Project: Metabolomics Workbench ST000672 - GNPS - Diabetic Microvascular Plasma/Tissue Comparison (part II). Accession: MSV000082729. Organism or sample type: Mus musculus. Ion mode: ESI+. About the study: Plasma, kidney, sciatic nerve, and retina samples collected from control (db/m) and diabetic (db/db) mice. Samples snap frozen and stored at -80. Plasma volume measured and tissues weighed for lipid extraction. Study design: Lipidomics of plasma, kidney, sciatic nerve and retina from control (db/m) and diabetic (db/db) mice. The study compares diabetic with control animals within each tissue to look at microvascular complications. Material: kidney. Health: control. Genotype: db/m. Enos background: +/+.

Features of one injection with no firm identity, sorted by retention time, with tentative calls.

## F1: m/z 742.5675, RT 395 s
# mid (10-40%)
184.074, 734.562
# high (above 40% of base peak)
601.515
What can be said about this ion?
C42H81NO7P+; most likely C42H80NO7P as [M+H]+. No structure assigned. A better scan would help confirm this. (p = 0.71)

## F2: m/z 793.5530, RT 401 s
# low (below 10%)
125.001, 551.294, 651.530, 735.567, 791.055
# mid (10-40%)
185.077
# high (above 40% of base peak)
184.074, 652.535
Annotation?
The ion is C45H79NO8P+. Class: Glycerophospholipids. The selected precursor is its M+1 isotope peak. (p = 0.98)

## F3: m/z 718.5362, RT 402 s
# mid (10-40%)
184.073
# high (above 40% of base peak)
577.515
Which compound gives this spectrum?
Best ion formula, uncertain: C39H77NO8P+. Class: Glycerophospholipids. (p = 0.80).
Assigned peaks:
  577.515: C37H69O4+

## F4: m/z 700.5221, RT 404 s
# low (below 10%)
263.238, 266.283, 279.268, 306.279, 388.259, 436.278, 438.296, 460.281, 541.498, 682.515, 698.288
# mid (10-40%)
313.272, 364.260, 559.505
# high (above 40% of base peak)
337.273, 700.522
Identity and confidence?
A weak lead: PE O-34:3, C39H74NO7P, [M+H]+. (p = 0.57).
Assigned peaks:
  700.522: C39H75NO7P+ (precursor)
  682.515: C39H73NO6P+ (H2O lost)
  559.505: C37H67O3+
  460.281: C23H43NO6P+
  388.259: C20H39NO4P+
  337.273: C21H37O3+
  313.272: C19H37O3+
  279.268: C19H35O+
  266.283: C18H36N+

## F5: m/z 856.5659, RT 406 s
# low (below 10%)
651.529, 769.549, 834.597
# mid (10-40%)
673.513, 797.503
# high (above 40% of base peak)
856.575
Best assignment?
C48H84NNaO8P+; most likely C48H84NO8P as [M+Na]+. No structure assigned. Class: Glycerophospholipids. (p = 0.88).
Assigned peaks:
  856.575: C48H84NNaO8P+ (precursor)
  797.503: C45H75NaO8P+ (C3H9N lost)

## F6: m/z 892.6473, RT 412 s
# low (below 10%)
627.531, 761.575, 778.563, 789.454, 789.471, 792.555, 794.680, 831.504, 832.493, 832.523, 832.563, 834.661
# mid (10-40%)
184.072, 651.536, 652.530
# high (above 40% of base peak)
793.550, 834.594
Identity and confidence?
A weak lead: SHexCer 42:1;O2, C48H93NO11S, [M+H]+. A better scan would help confirm this. (p = 0.55).
Assigned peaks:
  793.550: C42H81O11S+ (C6H13N lost)

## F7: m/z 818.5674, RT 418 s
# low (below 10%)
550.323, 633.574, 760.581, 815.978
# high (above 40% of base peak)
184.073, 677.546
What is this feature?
The ion is C47H81NO8P+.

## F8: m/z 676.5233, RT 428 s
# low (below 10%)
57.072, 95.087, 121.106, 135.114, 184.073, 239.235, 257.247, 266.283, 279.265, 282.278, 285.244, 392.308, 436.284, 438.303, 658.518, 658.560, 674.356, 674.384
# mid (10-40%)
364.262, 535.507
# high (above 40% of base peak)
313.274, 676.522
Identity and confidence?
A weak lead: PE O-32:1, C37H74NO7P, [M+H]+. (p = 0.62).
Assigned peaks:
  676.522: C37H75NO7P+ (precursor)
  535.507: C35H67O3+
  436.284: C21H43NO6P+
  313.274: C19H37O3+
  279.265: C19H35O+

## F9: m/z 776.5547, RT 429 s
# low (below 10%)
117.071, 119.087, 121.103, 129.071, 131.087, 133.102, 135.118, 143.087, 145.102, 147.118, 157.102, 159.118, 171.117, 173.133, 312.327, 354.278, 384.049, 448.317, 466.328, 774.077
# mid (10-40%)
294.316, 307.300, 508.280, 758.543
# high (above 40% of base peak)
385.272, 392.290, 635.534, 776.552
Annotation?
A weak lead: PE O-40:7, C45H78NO7P, [M+H]+. (p = 0.50).
Assigned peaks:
  776.552: C45H79NO7P+ (precursor)
  758.543: C45H77NO6P+ (H2O lost)
  508.280: C27H43NO6P+
  392.290: C20H43NO4P+
  307.300: C21H39O+
  294.316: C20H40N+

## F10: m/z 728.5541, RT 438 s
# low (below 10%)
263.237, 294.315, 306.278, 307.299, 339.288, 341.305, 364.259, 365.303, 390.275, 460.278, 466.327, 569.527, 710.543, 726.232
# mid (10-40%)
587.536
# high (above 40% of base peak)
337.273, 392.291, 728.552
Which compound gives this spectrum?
A weak lead: PE O-36:3, C41H78NO7P, [M+H]+. (p = 0.52).
Assigned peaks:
  728.552: C41H79NO7P+ (precursor)
  710.543: C41H77NO6P+ (H2O lost)
  587.536: C39H71O3+
  460.278: C23H43NO6P+
  339.288: C21H39O3+
  337.273: C21H37O3+
  307.299: C21H39O+
  294.315: C20H40N+

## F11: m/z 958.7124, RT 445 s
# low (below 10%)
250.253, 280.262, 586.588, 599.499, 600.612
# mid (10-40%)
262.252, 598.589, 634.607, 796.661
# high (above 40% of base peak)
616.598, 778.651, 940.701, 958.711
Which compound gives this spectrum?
A weak lead: Hex2Cer 41:2;O2, C53H99NO13, [M+H]+. (p = 0.64).
Assigned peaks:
  958.711: C53H100NO13+ (precursor)
  940.701: C53H98NO12+ (H2O lost)
  796.661: C47H90NO8+
  778.651: C47H88NO7+
  634.607: C41H80NO3+
  616.598: C41H78NO2+
  598.589: C41H76NO+
  262.252: C18H32N+

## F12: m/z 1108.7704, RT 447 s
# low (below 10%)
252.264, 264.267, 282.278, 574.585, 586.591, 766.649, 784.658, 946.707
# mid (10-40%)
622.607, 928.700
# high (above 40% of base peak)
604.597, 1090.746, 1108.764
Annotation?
The ion is C58H110NO18+.

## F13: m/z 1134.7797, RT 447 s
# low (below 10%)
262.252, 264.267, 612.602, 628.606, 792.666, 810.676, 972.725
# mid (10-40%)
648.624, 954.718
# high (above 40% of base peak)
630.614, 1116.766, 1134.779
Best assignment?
C60H112NO18+; most likely C60H111NO18 as [M+H]+. No structure assigned. Class: Sphingolipids. (p = 0.98).
Chance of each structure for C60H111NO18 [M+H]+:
  0.13 CCCCCCCCCC=CCCC=CC(O)C(COC1OC(CO)C(OC2OC(CO)C(OC3OC(CO)C(O)C(O)C3O)C(O)C2O)C(O)C1O)NC(=O)CCCCCCCCCCCCCCCCCCCCCCC
  0.09 CCCCCCCCCCCCCCCCCCCCCCCCCCCCCC=CCCC=CC(O)C(COC1OC(CO)C(OC2OC(CO)C(OC3OC(CO)C(O)C(O)C3O)C(O)C2O)C(O)C1O)NC(=O)CCC
  0.05 CCCC=CCCC=CC(O)C(COC1OC(CO)C(OC2OC(CO)C(OC3OC(CO)C(O)C(O)C3O)C(O)C2O)C(O)C1O)NC(=O)CCCCCCCCCCCCCCCCCCCCCCCCCCCCC
  0.04 iGb3Cer d18:1/24:1, CCCCCCCCC=CCCCCCCCCCCCCCC(=O)NC(COC1OC(CO)C(OC2OC(CO)C(O)C(OC3OC(CO)C(O)C(O)C3O)C2O)C(O)C1O)C(O)C=CCCCCCCCCCCCCC
  0.04 CCCCCCCCCCCCCCCCCCCCCCCCCCCCC=CCCC=CC(O)C(COC1OC(CO)C(OC2OC(CO)C(OC3OC(CO)C(O)C(O)C3O)C(O)C2O)C(O)C1O)NC(=O)CCCC
  0.65 other
Assigned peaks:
  1134.779: C60H112NO18+ (precursor)
  1116.766: C60H110NO17+ (H2O lost)
  954.718: C54H100NO12+
  792.666: C48H90NO7+
  648.624: C42H82NO3+
  630.614: C42H80NO2+
  264.267: C18H34N+
  262.252: C18H32N+

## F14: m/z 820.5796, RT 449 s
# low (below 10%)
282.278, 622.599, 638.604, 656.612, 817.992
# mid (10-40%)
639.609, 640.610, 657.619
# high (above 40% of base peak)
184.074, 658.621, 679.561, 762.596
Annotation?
Best ion formula, uncertain: C45H84NNaO8P+. Another ion of the same compound would help confirm this. (p = 0.67).
Assigned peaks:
  679.561: C43H76NaO4+

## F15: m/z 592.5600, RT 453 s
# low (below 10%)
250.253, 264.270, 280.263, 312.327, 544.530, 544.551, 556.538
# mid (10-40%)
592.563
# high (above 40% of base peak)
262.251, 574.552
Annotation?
A weak lead: Cer 38:2;O2, C38H73NO3, [M+H]+. (p = 0.59).
Assigned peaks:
  592.563: C38H74NO3+ (precursor)
  574.552: C38H72NO2+ (H2O lost)
  280.263: C18H34NO+
  262.251: C18H32N+
  250.253: C17H32N+

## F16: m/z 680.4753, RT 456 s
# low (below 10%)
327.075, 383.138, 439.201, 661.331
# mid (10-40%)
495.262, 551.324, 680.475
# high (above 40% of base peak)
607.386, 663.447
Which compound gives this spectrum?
[M+NH4]+ of C42H63O4P; probably Tris(2,4-di-tert-butylphenyl)phosphate, CC(C)(C)c1ccc(OP(=O)(Oc2ccc(C(C)(C)C)cc2C(C)(C)C)Oc2ccc(C(C)(C)C)cc2C(C)(C)C)c(C(C)(C)C)c1 or a near isomer. (p = 0.78).
Chance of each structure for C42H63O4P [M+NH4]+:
  0.36 Tris(2,4-di-tert-butylphenyl)phosphate, CC(C)(C)c1ccc(OP(=O)(Oc2ccc(C(C)(C)C)cc2C(C)(C)C)Oc2ccc(C(C)(C)C)cc2C(C)(C)C)c(C(C)(C)C)c1
  0.04 tris(3,5-ditert-butylphenyl) phosphate, CC(C)(C)c1cc(OP(=O)(Oc2cc(C(C)(C)C)cc(C(C)(C)C)c2)Oc2cc(C(C)(C)C)cc(C(C)(C)C)c2)cc(C(C)(C)C)c1
  0.60 other
Assigned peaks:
  680.475: C42H67NO4P+ (precursor)
  663.447: C42H64O4P+ (NH3 lost)
  607.386: C38H56O4P+ (C4H11N lost)
  551.324: C34H48O4P+
  495.262: C30H40O4P+
  439.201: C26H32O4P+

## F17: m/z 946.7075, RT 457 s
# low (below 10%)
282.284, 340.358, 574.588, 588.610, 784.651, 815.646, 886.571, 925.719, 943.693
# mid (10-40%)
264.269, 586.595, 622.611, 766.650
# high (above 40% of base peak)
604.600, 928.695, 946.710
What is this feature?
The ion is C52H100NO13+. Class: Sphingolipids. (p = 1.00).
Assigned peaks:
  946.710: C52H100NO13+ (precursor)
  766.650: C46H88NO7+
  622.611: C40H80NO3+
  604.600: C40H78NO2+
  586.595: C40H76NO+
  264.269: C18H34N+

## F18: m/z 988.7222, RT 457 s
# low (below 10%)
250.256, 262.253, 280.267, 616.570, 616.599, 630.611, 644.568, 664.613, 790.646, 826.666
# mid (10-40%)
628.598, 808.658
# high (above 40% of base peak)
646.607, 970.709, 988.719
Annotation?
A weak lead: Hex2Cer 42:2;O3, C54H101NO14, [M+H]+. (p = 0.62).
Assigned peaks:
  988.719: C54H102NO14+ (precursor)
  970.709: C54H100NO13+ (H2O lost)
  646.607: C42H80NO3+
  628.598: C42H78NO2+
  616.599: C41H78NO2+
  262.253: C18H32N+

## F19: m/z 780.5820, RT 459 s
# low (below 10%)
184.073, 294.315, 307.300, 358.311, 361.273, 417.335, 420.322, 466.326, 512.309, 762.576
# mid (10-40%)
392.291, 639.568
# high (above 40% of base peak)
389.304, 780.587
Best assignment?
A weak lead: PE O-40:5, C45H82NO7P, [M+H]+. (p = 0.52).
Assigned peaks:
  780.587: C45H83NO7P+ (precursor)
  762.576: C45H81NO6P+ (H2O lost)
  639.568: C43H75O3+
  512.309: C27H47NO6P+
  389.304: C25H41O3+
  307.300: C21H39O+
